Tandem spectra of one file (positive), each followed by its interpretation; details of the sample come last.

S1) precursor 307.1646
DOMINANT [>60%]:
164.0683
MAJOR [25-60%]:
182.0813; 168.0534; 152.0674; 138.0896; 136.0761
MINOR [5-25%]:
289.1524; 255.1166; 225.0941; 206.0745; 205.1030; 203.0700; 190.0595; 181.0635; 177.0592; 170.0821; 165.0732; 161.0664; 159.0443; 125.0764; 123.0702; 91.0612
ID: Ion formula probably C16H23N2O4+. A better scan would help confirm this. RT 3.1 min.

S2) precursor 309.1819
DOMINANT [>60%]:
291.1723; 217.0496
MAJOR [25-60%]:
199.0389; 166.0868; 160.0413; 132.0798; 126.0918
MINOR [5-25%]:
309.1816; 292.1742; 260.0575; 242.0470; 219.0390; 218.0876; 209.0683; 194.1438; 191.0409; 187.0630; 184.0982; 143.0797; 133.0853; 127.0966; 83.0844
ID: Ion formula probably C16H25N2O4+. A better scan would help confirm this. RT 3.3 min.

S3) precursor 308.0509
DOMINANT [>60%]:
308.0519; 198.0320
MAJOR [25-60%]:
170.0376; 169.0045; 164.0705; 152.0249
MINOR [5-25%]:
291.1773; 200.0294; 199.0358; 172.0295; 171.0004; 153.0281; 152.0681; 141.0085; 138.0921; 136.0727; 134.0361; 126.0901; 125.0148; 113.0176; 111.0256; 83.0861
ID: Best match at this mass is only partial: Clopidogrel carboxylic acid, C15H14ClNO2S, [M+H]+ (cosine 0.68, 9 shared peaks). Fragments with one fitting formula: 83.0861 C6H11+. RT 3.2 min.

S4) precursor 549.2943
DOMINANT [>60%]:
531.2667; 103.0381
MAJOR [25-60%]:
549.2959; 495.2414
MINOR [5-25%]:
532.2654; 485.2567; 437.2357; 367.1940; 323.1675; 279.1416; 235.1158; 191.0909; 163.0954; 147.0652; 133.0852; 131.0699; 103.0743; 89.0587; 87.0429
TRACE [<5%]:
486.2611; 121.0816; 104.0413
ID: Losses from the precursor: NH3 to 532.2654. Fragments with one fitting formula: 131.0699 C6H11O3+, 103.0381 C4H7O3+, 89.0587 C4H9O2+, 87.0429 C4H7O2+. RT 3.0 min.

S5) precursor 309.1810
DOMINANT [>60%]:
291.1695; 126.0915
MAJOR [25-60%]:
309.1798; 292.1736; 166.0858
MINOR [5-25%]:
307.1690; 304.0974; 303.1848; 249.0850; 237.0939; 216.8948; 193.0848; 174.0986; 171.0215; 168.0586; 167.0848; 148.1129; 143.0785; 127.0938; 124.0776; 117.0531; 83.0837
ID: Ion formula probably C16H25N2O4+. A better scan would help confirm this. Estimated probability 0.88. RT 3.3 min.
Assigned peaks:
  117.0531 C5H9O3+
  126.0915 C7H12NO+
  166.0858 C9H12NO2+
  167.0848 C13H11+
  193.0848 C11H13O3+
  291.1695 C16H23N2O3+ (H2O lost)
  309.1798 precursor

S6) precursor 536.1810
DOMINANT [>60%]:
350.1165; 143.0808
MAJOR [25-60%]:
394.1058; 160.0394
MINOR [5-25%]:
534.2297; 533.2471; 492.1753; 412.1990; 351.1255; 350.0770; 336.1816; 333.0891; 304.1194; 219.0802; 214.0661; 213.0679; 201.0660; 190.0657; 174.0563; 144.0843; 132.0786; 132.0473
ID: Tentatively CCN1CCN(C(=O)NC(C(=O)NC(C(=O)O)C2NC(C(=O)O)C(C)(C)S2)c2ccccc2)C(=O)C1=O or a related isomer (C23H29N5O8S, [M+H]+). Estimated probability 0.70. RT 3.3 min.
Assigned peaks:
  132.0473 C5H10NOS+
  143.0808 C6H11N2O2+
  160.0394 C9H6NO2+
  201.0660 C11H9N2O2+
  214.0661 C4H12N3O7+
  219.0802 C16H11O+
  333.0891 C16H17N2O4S+
  350.1165 C16H20N3O4S+
  394.1058 C17H20N3O6S+
Possible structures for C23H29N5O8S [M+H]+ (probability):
  0.70 CCN1CCN(C(=O)NC(C(=O)NC(C(=O)O)C2NC(C(=O)O)C(C)(C)S2)c2ccccc2)C(=O)C1=O
  0.30 something else

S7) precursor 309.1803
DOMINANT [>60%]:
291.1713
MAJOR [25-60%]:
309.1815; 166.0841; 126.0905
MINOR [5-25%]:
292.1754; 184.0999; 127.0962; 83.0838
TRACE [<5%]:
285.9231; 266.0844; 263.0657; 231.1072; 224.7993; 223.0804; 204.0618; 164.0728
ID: Ion formula probably C16H25N2O4+. A better scan would help confirm this. RT 3.3 min.

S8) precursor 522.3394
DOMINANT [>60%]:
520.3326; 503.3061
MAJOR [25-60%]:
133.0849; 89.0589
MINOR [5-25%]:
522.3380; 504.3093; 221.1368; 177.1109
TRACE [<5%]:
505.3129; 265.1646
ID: Tentatively undecaethylene glycol, OCCOCCOCCOCCOCCOCCOCCOCCOCCOCCOCCO or a related isomer (C22H46O12, [M+NH4]+). The selected precursor is its M+2 isotope peak. Estimated probability 0.52. RT 3.0 min.

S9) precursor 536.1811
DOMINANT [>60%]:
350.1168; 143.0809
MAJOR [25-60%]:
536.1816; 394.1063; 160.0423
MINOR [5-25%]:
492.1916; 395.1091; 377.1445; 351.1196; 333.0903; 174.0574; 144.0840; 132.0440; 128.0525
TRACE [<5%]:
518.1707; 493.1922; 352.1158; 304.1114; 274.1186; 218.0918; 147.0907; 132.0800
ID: Tentatively CCN1CCN(C(=O)NC(C(=O)NC(C(=O)O)C2NC(C(=O)O)C(C)(C)S2)c2ccccc2)C(=O)C1=O or a related isomer (C23H29N5O8S, [M+H]+). Estimated probability 0.66. RT 3.3 min.
Assigned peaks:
  128.0525 C6H10NS+
  132.0440 C8H6NO+
  143.0809 C6H11N2O2+
  160.0423 C6H10NO2S+
  174.0574 C7H12NO2S+
  377.1445 C17H21N4O6+
  492.1916 C22H30N5O6S+ (CO2 lost)
  536.1816 precursor
Possible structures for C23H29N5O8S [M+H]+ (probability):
  0.66 CCN1CCN(C(=O)NC(C(=O)NC(C(=O)O)C2NC(C(=O)O)C(C)(C)S2)c2ccccc2)C(=O)C1=O
  0.34 something else

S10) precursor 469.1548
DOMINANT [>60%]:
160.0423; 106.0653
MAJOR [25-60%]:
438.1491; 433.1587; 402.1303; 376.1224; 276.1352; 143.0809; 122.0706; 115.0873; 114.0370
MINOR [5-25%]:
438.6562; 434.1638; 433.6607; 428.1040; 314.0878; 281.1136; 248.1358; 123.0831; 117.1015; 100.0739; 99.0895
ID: Fragments with one fitting formula: 143.0809 C6H11N2O2+, 117.1015 C5H13N2O+, 106.0653 C7H8N+. RT 3.0 min.

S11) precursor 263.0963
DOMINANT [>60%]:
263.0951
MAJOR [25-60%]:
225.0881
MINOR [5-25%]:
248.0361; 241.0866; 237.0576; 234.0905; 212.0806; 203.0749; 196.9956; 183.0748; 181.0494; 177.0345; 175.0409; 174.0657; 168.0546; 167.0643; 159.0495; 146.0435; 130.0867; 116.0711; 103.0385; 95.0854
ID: Losses from the precursor: C2H4O2 to 203.0749. Fragments with one fitting formula: 103.0385 C4H7O3+, 95.0854 C7H11+. RT 3.0 min.

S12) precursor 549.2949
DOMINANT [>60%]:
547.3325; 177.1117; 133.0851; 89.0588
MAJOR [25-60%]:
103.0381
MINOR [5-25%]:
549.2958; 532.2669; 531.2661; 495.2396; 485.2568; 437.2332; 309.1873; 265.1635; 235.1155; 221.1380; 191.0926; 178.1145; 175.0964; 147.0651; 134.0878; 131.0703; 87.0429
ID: Fragments with one fitting formula: 131.0703 C6H11O3+, 103.0381 C4H7O3+, 89.0588 C4H9O2+, 87.0429 C4H7O2+. Often a marker: 89.0588 (polyethylene glycol unit); isomers are possible. RT 3.1 min.

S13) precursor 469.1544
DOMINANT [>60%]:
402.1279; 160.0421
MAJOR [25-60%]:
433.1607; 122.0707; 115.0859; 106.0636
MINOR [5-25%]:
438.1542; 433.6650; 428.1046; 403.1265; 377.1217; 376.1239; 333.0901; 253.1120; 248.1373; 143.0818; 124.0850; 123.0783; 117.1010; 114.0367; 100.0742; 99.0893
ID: Candidate ion formulas, none certain: C23H25N4O5S+ (77% of fragment height). Fragments with one fitting formula: 117.1010 C5H13N2O+, 115.0859 C5H11N2O+. RT 3.0 min.

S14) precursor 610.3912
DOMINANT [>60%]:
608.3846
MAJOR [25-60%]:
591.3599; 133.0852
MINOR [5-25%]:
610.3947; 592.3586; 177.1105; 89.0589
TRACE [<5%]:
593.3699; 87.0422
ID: [M+NH4]+ of C26H54O14; best candidate, uncertain: HO-PEG13-OH, OCCOCCOCCOCCOCCOCCOCCOCCOCCOCCOCCOCCOCCO. The selected precursor is its M+2 isotope peak. Estimated probability 0.55. RT 3.1 min.

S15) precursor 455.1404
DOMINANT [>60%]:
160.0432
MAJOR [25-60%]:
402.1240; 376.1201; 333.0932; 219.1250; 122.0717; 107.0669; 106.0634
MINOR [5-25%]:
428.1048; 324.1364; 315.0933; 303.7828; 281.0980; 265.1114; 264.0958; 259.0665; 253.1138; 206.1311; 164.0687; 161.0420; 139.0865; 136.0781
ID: Fragments with one fitting formula: 139.0865 C7H11N2O+. RT 3.0 min.

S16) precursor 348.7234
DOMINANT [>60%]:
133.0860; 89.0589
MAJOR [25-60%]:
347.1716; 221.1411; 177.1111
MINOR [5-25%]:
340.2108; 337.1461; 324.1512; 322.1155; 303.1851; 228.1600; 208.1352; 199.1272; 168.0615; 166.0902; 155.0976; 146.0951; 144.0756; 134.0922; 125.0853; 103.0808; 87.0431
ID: Fragments with one fitting formula: 146.0951 C10H12N+, 144.0756 C5H10N3O2+, 133.0860 C6H13O3+, 89.0589 C4H9O2+, 87.0431 C4H7O2+. Often a marker: 133.0860 (polyethylene glycol unit), 89.0589 (polyethylene glycol unit); isomers are possible. RT 3.3 min.

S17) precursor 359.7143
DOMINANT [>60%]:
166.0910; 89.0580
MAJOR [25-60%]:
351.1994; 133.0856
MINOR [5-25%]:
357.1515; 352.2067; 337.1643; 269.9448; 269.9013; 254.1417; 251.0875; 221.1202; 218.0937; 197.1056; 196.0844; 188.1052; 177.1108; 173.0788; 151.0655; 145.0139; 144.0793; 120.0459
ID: Fragments with one fitting formula: 144.0793 C10H10N+, 133.0856 C6H13O3+. Often a marker: 133.0856 (polyethylene glycol unit); isomers are possible. RT 3.3 min.

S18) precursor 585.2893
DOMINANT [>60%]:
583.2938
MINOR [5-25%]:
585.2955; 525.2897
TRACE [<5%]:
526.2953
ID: Ion formula probably C24H50KO13+. This ion alone may not settle the call. Some main peaks are unassigned, so the spectrum may be mixed. RT 3.1 min.

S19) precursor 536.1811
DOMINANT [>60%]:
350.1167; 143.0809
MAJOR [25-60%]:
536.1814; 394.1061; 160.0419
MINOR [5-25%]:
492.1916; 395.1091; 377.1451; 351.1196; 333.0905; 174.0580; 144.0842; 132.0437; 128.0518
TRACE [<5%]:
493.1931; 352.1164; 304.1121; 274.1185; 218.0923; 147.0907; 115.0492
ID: Tentatively CCN1CCN(C(=O)NC(C(=O)NC(C(=O)O)C2NC(C(=O)O)C(C)(C)S2)c2ccccc2)C(=O)C1=O or a related isomer (C23H29N5O8S, [M+H]+). Likely class: Carboxylic acids and derivatives. Estimated probability 0.66. RT 3.4 min.
Assigned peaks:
  128.0518 C6H10NS+
  132.0437 C8H6NO+
  143.0809 C6H11N2O2+
  160.0419 C6H10NO2S+
  174.0580 C7H12NO2S+
  218.0923 C11H12N3O2+
  394.1061 C17H20N3O6S+
  492.1916 C22H30N5O6S+ (CO2 lost)
  536.1814 precursor
Possible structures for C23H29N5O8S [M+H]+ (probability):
  0.66 CCN1CCN(C(=O)NC(C(=O)NC(C(=O)O)C2NC(C(=O)O)C(C)(C)S2)c2ccccc2)C(=O)C1=O
  0.34 something else

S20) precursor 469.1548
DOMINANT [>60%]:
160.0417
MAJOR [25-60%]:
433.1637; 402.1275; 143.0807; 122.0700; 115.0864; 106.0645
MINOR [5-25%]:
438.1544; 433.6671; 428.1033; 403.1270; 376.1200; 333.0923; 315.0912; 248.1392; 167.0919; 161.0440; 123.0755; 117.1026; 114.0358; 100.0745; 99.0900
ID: Fragments with one fitting formula: 143.0807 C6H11N2O2+, 122.0700 C6H8N3+, 117.1026 C5H13N2O+, 115.0864 C5H11N2O+, 106.0645 C7H8N+. RT 3.0 min.

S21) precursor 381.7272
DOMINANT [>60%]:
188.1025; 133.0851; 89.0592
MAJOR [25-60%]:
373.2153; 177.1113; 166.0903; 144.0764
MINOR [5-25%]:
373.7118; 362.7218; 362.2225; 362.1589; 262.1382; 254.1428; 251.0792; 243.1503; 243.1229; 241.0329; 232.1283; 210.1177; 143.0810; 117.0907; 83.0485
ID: Fragments with one fitting formula: 89.0592 C4H9O2+. Often a marker: 89.0592 (polyethylene glycol unit); isomers are possible. RT 3.3 min.

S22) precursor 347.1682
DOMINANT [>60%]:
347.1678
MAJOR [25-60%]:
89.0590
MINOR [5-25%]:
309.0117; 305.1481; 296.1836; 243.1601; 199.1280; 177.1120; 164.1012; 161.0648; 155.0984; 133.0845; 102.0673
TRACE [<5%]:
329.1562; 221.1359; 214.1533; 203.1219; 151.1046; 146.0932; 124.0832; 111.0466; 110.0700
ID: Ion formula probably C16H27O8+. A better scan would help confirm this. RT 3.2 min.

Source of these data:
Species: Homo sapiens
MS platform: maXis
Study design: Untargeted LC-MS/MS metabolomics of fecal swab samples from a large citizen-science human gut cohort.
Material: feces
Extract: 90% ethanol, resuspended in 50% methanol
Clinical group: unhealthy (not otherwise specified)
Data set: AmericanGut3K dataset
MassIVE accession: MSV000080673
